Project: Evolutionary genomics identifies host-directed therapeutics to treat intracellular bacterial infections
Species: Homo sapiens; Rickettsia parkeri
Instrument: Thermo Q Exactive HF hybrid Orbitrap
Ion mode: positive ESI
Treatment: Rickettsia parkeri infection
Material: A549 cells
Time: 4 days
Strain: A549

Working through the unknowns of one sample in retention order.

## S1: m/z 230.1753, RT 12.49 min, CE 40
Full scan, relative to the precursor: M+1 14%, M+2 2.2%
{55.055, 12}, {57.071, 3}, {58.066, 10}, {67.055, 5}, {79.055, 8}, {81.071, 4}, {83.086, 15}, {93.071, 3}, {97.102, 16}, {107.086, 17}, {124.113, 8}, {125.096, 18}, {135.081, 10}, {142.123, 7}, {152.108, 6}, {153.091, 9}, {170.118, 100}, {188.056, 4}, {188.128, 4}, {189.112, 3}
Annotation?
C12H24NO3+; most likely C12H23NO3 as [M+H]+. No structure assigned. Class: Fatty Acyls.
Peak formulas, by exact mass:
- 55.055 C4H7+
- 58.066 C3H8N+
- 67.055 C5H7+
- 79.055 C6H7+
- 83.086 C6H11+
- 97.102 C7H13+
- 107.086 C8H11+
- 124.113 C8H14N+
- 125.096 C8H13O+
- 135.081 C9H11O+ (loss of C3H13NO2)
- 142.123 C8H16NO+ (loss of C4H8O2)
- 152.108 C9H14NO+ (loss of C3H10O2)
- 153.091 C9H13O2+ (loss of C3H11NO)
- 170.118 C9H16NO2+ (loss of C3H8O)

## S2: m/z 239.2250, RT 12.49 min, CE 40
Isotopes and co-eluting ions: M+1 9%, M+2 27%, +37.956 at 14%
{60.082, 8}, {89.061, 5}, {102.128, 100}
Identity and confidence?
Small ions: 102.128 C6H16N+, 60.082 C3H10N+.

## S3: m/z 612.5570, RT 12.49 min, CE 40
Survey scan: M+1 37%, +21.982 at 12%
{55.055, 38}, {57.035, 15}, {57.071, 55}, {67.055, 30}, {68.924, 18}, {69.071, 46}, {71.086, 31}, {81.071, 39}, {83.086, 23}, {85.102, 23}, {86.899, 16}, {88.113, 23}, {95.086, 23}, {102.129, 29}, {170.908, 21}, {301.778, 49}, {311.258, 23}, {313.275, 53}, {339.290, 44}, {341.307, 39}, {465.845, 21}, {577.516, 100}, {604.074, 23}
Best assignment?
The ion is C37H74NO5+. Class: Glycerolipids.
Peak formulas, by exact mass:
- 55.055 C4H7+
- 57.035 C3H5O+
- 57.071 C4H9+
- 67.055 C5H7+
- 69.071 C5H9+
- 71.086 C5H11+
- 81.071 C6H9+
- 83.086 C6H11+
- 85.102 C6H13+
- 95.086 C7H11+
- 313.275 C19H37O3+
- 341.307 C21H41O3+

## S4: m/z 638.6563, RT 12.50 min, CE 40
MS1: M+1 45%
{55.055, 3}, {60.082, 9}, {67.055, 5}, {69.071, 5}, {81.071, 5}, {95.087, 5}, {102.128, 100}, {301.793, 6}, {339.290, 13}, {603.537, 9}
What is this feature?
Ranked ion formulas (unconfirmed): C40H84N3O2+ (59% of fragment height). Small ions: 102.128 C6H16N+, 81.071 C6H9+, 60.082 C3H10N+.

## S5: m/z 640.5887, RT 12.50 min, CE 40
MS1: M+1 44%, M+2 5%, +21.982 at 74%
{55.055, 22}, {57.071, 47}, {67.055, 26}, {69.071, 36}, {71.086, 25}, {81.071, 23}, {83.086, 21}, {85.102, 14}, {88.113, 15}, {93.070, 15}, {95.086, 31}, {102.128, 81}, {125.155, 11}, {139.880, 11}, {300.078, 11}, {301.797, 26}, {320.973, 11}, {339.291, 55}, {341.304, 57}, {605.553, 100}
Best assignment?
The ion is C39H78NO5+. This scan alone may not settle the call.
Peak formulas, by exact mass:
- 55.055 C4H7+
- 57.071 C4H9+
- 67.055 C5H7+
- 69.071 C5H9+
- 71.086 C5H11+
- 81.071 C6H9+
- 83.086 C6H11+
- 85.102 C6H13+
- 93.070 C7H9+
- 95.086 C7H11+
- 339.291 C21H39O3+
- 605.553 C39H73O4+ (loss of H2O + NH3)

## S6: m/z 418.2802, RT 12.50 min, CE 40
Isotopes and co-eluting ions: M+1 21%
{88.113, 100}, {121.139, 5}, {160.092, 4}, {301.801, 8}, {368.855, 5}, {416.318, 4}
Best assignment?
Ion formula probably C21H40NO7+. This scan alone may not settle the call.
Peak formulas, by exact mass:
- 88.113 C5H14N+

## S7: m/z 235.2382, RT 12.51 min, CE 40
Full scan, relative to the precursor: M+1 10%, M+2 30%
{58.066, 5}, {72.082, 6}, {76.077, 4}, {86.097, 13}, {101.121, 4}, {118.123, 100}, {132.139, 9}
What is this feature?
Ion formula probably C12H31N2O2+. This scan alone may not settle the call.
Peak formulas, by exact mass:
- 58.066 C3H8N+
- 72.082 C4H10N+
- 76.077 C3H10NO+
- 86.097 C5H12N+
- 118.123 C6H16NO+
- 132.139 C7H18NO+

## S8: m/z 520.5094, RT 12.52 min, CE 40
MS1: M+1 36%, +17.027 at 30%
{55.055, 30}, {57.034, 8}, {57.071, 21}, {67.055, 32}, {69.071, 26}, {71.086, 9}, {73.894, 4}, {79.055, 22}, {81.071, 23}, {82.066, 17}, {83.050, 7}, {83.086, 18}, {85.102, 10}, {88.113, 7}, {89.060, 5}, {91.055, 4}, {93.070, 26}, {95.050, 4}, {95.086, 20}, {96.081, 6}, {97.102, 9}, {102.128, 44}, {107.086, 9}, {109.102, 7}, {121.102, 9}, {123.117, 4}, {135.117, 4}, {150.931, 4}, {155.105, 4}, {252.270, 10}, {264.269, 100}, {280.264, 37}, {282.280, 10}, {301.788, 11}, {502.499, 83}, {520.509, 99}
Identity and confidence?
The ion is C34H66NO2+.
Peak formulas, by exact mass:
- 55.055 C4H7+
- 57.034 C3H5O+
- 57.071 C4H9+
- 67.055 C5H7+
- 69.071 C5H9+
- 71.086 C5H11+
- 79.055 C6H7+
- 81.071 C6H9+
- 82.066 C5H8N+
- 83.050 C5H7O+
- 83.086 C6H11+
- 85.102 C6H13+
- 88.113 C5H14N+
- 91.055 C7H7+
- 93.070 C7H9+
- 95.050 C6H7O+
- 95.086 C7H11+
- 96.081 C6H10N+
- 97.102 C7H13+
- 102.128 C6H16N+
- 107.086 C8H11+
- 109.102 C8H13+
- 121.102 C9H13+
- 135.117 C10H15+
- 252.270 C17H34N+
- 282.280 C18H36NO+
- 520.509 C34H66NO2+ (precursor)
